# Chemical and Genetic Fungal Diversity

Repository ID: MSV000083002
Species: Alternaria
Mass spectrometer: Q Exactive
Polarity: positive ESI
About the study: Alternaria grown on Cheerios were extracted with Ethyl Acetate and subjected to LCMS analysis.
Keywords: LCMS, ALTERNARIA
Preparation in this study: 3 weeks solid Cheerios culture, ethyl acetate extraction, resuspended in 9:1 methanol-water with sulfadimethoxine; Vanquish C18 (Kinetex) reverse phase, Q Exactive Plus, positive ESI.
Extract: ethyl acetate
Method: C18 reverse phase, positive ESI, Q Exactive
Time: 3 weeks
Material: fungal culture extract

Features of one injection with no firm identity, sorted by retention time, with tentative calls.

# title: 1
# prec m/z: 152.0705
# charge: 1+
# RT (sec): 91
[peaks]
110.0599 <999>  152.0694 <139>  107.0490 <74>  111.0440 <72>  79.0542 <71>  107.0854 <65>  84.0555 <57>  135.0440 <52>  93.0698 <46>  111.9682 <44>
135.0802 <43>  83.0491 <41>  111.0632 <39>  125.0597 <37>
Tentatively Acetaminophen, CC(=O)Nc1ccc(O)cc1 (C8H9NO2, [M+H]+). Estimated probability 0.51.
Peak formulas, by exact mass: 152.0694: C8H10NO2+ (precursor) | 135.0440: C8H7O2+ loss of NH3 | 111.0440: C6H7O2+ loss of C2H3N | 110.0599: C6H8NO+ loss of C2H2O | 107.0490: C7H7O+ loss of CH3NO | 93.0698: C7H9+ loss of CHNO2 | 83.0491: C5H7O+ loss of C3H3NO | 79.0542: C6H7+ loss of C2H3NO2
Candidates for C8H9NO2 [M+H]+, with the chance of each: Acetaminophen, CC(=O)Nc1ccc(O)cc1, p=0.51 | 3-Acetamidophenol, CC(=O)Nc1cccc(O)c1, p=0.13 | N-(6-oxocyclohexa-1,4-dien-1-yl)acetamide, CC(=O)NC1=CCC=CC1=O, p=0.03 | other, p=0.33

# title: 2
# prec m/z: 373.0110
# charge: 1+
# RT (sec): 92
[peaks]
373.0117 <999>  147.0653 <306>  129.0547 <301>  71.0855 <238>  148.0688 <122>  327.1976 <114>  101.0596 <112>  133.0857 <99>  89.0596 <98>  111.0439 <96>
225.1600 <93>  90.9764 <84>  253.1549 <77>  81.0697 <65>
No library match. No confident formula. Low-mass fragments fit 147.0653 C6H11O4+, 133.0857 C6H13O3+, 129.0547 C6H9O3+, 111.0439 C6H7O2+, 101.0596 C5H9O2+, 89.0596 C4H9O2+, 81.0697 C6H9+, 71.0855 C5H11+.

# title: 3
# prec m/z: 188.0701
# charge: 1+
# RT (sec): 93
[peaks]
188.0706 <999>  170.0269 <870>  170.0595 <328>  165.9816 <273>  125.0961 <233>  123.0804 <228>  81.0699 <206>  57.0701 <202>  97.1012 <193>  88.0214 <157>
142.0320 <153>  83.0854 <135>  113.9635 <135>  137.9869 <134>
The ion is C11H10NO2+. This scan alone may not settle the call.

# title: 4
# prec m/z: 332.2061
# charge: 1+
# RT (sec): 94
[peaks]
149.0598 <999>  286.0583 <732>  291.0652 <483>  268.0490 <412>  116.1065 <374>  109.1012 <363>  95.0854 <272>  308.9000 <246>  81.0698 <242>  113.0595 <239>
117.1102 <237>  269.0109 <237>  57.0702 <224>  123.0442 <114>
Best ion formula, uncertain: C16H30NO6+. This scan alone may not settle the call. Estimated probability 0.76.
Peak formulas, by exact mass: 149.0598: C9H9O2+ | 123.0442: C7H7O2+ | 113.0595: C6H9O2+ | 109.1012: C8H13+ | 95.0854: C7H11+ | 81.0698: C6H9+ | 57.0702: C4H9+

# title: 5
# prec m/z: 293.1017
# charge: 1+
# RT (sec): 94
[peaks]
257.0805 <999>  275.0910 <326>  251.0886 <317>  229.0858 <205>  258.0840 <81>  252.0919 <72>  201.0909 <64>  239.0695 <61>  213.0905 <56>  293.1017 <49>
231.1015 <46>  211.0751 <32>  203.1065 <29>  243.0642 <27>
Likely Altenuene, COc1cc(O)c2c(c1)C1=CC(O)C(O)CC1(C)OC2=O or a close isomer (C15H16O6, [M+H]+). Estimated probability 0.76.
Peak formulas, by exact mass: 293.1017: C15H17O6+ (precursor) | 275.0910: C15H15O5+ loss of H2O | 257.0805: C15H13O4+ loss of 2 H2O | 239.0695: C15H11O3+ loss of 3 H2O | 231.1015: C14H15O3+ loss of CH2O3 | 229.0858: C14H13O3+ loss of CH2O2 + H2O | 213.0905: C14H13O2+ loss of CH4O4 | 201.0909: C13H13O2+ loss of C2H4O4
Candidates for C15H16O6 [M+H]+, with the chance of each: Altenuene, COc1cc(O)c2c(c1)C1=CC(O)C(O)CC1(C)OC2=O, p=0.48 | other, p=0.52

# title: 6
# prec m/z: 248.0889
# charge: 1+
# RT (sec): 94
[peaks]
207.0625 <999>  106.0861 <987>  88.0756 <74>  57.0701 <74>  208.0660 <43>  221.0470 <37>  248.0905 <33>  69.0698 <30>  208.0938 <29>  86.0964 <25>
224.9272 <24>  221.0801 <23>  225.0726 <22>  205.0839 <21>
Best ion formula, uncertain: C11H15NNaO4+. This ion alone may not settle the call. Estimated probability 0.72.
Peak formulas, by exact mass: 248.0905: C11H15NNaO4+ (precursor) | 207.0625: C9H12NaO4+ loss of C2H3N | 106.0861: C4H12NO2+ | 88.0756: C4H10NO+ | 57.0701: C4H9+

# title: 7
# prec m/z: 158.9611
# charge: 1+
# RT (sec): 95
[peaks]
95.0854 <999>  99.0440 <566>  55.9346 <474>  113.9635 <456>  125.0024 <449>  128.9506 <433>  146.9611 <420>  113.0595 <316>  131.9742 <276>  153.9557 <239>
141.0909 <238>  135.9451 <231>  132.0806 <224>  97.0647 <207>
Probably not a sample metabolite as such: iron adduct ion, FeC3H5NO3+. Estimated probability 0.97.

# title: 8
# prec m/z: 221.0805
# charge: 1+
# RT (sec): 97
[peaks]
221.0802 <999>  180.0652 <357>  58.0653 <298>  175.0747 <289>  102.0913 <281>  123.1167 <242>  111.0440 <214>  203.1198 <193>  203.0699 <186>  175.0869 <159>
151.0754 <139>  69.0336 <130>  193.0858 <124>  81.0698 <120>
Possibly a dimer of the ion at 111.0440. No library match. No confident formula. Precursor loses H2O to 203.0699, CO to 193.0858, CH2O2 to 175.0747. Low-mass fragments fit 151.0754 C9H11O2+, 111.0440 C6H7O2+, 102.0913 C5H12NO+, 81.0698 C6H9+, 69.0336 C4H5O+, 58.0653 C3H8N+.

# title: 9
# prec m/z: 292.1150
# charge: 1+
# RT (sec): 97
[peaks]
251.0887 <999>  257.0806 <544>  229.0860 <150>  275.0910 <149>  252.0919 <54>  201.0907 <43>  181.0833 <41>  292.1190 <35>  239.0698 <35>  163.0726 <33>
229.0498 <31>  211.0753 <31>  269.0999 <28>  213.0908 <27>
Best ion formula, uncertain: C13H19NNaO5+. This ion alone may not settle the call. Estimated probability 0.73.
Peak formulas, by exact mass: 251.0887: C11H16NaO5+ loss of C2H3N | 201.0907: C13H13O2+ loss of H6NNaO3 | 181.0833: C8H14NaO3+

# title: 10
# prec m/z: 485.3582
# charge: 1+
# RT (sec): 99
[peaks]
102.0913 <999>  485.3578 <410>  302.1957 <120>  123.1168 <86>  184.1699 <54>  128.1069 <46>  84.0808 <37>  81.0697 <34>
Likely CC1(C)CC(OC(=O)CCC(=O)OC2CC(C)(C)N(CCO)C(C)(C)C2)CC(C)(C)N1CCO (C26H48N2O6, [M+H]+). Class: Piperidines. Estimated probability 0.72.
Peak formulas, by exact mass: 485.3578: C26H49N2O6+ (precursor) | 302.1957: C15H28NO5+ (*OC(=O)CCC(=O)OC1CC(C)(C)N(CCO)C(C)(C)C1) | 184.1699: C11H22NO+ (*C1CC(C)(C)N(CCO)C(C)(C)C1) | 128.1069: C7H14NO+ | 123.1168: C9H15+ | 102.0913: C5H12NO+
Candidates for C26H48N2O6 [M+H]+, with the chance of each: CC1(C)CC(OC(=O)CCC(=O)OC2CC(C)(C)N(CCO)C(C)(C)C2)CC(C)(C)N1CCO, p=0.72 | CCON1C(C)(C)CC(OC(=O)CCC(=O)OC2CC(C)(C)N(OCC)C(C)(C)C2)CC1(C)C, p=0.04 | other, p=0.24

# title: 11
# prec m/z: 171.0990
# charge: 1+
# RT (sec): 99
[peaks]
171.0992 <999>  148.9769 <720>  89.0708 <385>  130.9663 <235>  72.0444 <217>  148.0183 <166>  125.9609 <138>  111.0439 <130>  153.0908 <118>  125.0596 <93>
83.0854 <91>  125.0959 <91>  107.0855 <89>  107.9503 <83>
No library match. No confident formula. Low-mass fragments fit 125.0596 C7H9O2+, 111.0439 C6H7O2+.

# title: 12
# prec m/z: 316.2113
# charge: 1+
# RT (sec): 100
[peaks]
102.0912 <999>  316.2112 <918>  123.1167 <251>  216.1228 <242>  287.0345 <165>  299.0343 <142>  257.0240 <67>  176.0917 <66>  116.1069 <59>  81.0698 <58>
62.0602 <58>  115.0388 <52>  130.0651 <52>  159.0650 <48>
[M+H]+ of C16H29NO5; a weak lead is COC(=O)CCC(=O)OCCN1C(C)(C)CC(O)CC1(C)C or something close to it. Estimated probability 0.51.
Peak formulas, by exact mass: 316.2112: C16H30NO5+ (precursor) | 216.1228: C10H18NO4+ | 176.0917: C7H14NO4+ | 159.0650: C7H11O4+ | 130.0651: C9H8N+ | 123.1167: C9H15+ | 116.1069: C6H14NO+ | 115.0388: C5H7O3+ | 102.0912: C5H12NO+ | 81.0698: C6H9+ | 62.0602: C2H8NO+
Candidates for C16H29NO5 [M+H]+, with the chance of each: COC(=O)CCC(=O)OCCN1C(C)(C)CC(O)CC1(C)C, p=0.12 | C=C(CC(=O)OC)OOCCN1C(C)(C)CC(O)CC1(C)C, p=0.03 | other, p=0.85

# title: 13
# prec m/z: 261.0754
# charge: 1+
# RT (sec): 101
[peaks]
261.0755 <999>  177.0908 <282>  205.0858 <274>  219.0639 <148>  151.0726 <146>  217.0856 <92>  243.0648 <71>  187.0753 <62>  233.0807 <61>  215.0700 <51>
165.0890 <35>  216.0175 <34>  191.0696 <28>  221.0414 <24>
Ion C14H13O5+, likely [M+H]+ of C14H12O5; structure open. Estimated probability 0.71.
Peak formulas, by exact mass: 261.0755: C14H13O5+ (precursor) | 243.0648: C14H11O4+ loss of H2O | 233.0807: C13H13O4+ loss of CO | 217.0856: C13H13O3+ loss of CO2 | 215.0700: C13H11O3+ loss of CH2O2 | 205.0858: C12H13O3+ loss of C2O2 | 191.0696: C11H11O3+ loss of C3H2O2 | 187.0753: C12H11O2+ loss of C2H2O3 | 177.0908: C11H13O2+ loss of C3O3
Candidates for C14H12O5 [M+H]+, with the chance of each: COc1cc(O)c2c(=O)oc3c(c2c1)C(=O)CC3C, p=0.05 | 1-deoxyrubralactone, COc1cc(O)c2c(=O)oc3c(c2c1)C(C)CC3=O, p=0.05 | 6-hydroxy-2,3,8-trimethyl-4-oxochromene-5,7-dicarbaldehyde, Cc1oc2c(C)c(C=O)c(O)c(C=O)c2c(=O)c1C, p=0.04 | other, p=0.86

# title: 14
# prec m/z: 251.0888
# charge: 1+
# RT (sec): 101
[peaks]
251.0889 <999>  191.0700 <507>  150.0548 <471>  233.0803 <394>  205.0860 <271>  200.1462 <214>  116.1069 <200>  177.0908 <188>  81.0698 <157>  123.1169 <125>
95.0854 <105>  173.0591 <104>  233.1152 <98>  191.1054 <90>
The ion is C11H16NaO5+. This ion alone may not settle the call.

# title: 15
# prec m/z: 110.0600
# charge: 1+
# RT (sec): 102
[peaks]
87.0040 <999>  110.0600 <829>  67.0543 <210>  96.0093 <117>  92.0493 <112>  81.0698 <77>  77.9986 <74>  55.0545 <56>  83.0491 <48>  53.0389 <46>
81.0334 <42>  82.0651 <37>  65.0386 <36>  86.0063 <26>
Ion C6H8NO+, likely [M+H]+ of C6H7NO; structure open.

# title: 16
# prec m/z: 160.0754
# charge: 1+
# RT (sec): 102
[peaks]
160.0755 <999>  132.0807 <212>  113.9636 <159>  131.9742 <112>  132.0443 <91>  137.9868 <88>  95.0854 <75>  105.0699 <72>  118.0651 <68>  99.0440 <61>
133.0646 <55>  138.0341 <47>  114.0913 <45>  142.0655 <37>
The ion is C10H10NO+.

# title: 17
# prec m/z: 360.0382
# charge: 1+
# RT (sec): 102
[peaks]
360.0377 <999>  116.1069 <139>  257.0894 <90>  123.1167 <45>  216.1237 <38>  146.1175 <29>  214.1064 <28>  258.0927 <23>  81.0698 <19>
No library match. No confident formula. Low-mass fragments fit 146.1175 C7H16NO2+, 123.1167 C9H15+, 116.1069 C6H14NO+, 81.0698 C6H9+.

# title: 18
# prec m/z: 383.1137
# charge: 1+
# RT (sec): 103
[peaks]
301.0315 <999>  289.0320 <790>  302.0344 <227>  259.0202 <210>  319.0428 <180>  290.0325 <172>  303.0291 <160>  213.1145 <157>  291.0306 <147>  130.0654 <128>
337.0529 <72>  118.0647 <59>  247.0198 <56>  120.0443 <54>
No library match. No confident formula. Low-mass fragments fit 130.0654 C9H8N+, 118.0647 C8H8N+.

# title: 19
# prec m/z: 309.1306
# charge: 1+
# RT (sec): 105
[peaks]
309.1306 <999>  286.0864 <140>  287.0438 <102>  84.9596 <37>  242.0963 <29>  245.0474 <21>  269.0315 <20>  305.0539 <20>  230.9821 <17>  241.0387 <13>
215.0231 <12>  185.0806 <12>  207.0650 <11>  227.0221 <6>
The ion is C14H22NaO6+. This scan alone may not settle the call.

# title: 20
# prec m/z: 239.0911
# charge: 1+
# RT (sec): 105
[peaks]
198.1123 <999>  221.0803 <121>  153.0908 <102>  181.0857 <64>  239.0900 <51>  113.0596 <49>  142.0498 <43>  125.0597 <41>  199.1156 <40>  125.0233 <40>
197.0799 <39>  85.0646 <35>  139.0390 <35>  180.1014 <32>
Ion C12H15O5+, likely [M+H]+ of C12H14O5; structure open. Some main peaks are unassigned, so the spectrum may be mixed.

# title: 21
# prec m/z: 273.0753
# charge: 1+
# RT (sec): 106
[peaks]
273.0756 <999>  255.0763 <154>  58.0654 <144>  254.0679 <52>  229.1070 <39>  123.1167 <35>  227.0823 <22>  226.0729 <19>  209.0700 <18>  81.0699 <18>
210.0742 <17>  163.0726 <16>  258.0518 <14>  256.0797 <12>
Best ion formula, uncertain: C15H13O5+. This scan alone may not settle the call.

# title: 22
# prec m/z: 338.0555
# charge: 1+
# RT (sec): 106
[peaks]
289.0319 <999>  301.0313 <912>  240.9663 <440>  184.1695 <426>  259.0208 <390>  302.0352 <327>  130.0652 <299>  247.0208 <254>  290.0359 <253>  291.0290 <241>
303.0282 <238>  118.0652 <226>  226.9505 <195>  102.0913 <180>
Reads as inorganic or metal-containing ion. This scan alone may not settle the call. Estimated probability 0.78.

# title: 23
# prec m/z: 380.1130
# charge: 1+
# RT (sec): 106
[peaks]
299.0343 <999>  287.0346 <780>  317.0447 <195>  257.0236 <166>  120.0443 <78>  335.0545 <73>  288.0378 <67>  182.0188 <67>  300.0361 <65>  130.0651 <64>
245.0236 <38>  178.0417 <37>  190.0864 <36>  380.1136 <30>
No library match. Candidate ion formulas, none certain: C16H23NNaO6S+, score 0.09. Low-mass fragments fit 130.0651 C9H8N+.

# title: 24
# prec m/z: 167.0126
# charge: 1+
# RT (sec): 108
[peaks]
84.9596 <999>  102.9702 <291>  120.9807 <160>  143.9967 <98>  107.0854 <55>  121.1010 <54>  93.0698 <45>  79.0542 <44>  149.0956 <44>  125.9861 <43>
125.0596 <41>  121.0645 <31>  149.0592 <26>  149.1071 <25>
Reads as inorganic or metal-containing ion. Estimated probability 0.80.

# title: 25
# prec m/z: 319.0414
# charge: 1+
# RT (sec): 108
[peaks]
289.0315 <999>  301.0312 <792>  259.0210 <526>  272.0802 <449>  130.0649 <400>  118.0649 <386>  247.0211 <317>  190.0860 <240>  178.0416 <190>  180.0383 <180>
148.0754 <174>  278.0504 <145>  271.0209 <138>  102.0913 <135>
Reads as metal adduct ion. Estimated probability 0.62.

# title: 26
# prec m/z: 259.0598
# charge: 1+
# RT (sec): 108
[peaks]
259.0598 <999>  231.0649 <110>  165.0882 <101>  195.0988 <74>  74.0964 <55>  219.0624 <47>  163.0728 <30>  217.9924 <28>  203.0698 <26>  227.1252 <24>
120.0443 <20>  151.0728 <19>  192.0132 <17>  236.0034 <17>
The ion is C14H11O5+. This scan alone may not settle the call.

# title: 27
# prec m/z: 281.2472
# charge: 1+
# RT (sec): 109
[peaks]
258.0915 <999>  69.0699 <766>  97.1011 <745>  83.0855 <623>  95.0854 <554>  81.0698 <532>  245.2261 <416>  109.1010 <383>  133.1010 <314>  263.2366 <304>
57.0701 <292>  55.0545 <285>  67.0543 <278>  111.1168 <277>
The ion is C18H33O2+. Class: Fatty Acyls. Estimated probability 1.00.
Peak formulas, by exact mass: 263.2366: C18H31O+ loss of H2O | 245.2261: C18H29+ loss of 2 H2O | 133.1010: C10H13+ | 111.1168: C8H15+ | 109.1010: C8H13+ | 97.1011: C7H13+ | 95.0854: C7H11+ | 83.0855: C6H11+ | 81.0698: C6H9+ | 69.0699: C5H9+ | 67.0543: C5H7+ | 57.0701: C4H9+ | 55.0545: C4H7+

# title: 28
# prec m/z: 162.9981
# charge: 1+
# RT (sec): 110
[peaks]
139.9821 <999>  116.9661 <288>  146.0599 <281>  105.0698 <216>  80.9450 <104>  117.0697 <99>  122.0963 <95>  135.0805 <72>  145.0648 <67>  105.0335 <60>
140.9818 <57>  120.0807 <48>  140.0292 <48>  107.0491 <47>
Reads as inorganic or metal-containing ion. This scan alone may not settle the call. Estimated probability 0.78.

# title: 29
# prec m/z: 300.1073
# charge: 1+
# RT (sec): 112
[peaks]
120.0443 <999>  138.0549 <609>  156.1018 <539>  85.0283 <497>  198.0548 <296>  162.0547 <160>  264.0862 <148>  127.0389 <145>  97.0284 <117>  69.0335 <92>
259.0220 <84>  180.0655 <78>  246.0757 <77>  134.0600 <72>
[M+H]+ of C13H17NO7; a weak lead is O=C(O)c1ccccc1NC1OC(CO)C(O)C(O)C1O or something close to it. Estimated probability 0.52.
Peak formulas, by exact mass: 264.0862: C13H14NO5+ loss of 2 H2O | 246.0757: C13H12NO4+ loss of 3 H2O | 198.0548: C12H8NO2+ | 180.0655: C9H10NO3+ | 162.0547: C9H8NO2+ | 156.1018: C8H14NO2+ | 138.0549: C7H8NO2+ | 134.0600: C8H8NO+ | 127.0389: C6H7O3+ | 120.0443: C7H6NO+ | 97.0284: C5H5O2+ | 85.0283: C4H5O2+ | 69.0335: C4H5O+
Candidates for C13H17NO7 [M+H]+, with the chance of each: O=C(O)c1ccccc1NC1OC(CO)C(O)C(O)C1O, p=0.35 | anthraniloyl-O-glucose, Nc1ccccc1C(=O)OC1OC(CO)C(O)C(O)C1O, p=0.06 | 2-[(3,4,5,6-tetrahydroxy-2-oxohexyl)amino]benzoic acid, O=C(O)c1ccccc1NCC(=O)C(O)C(O)C(O)CO, p=0.04 | other, p=0.55
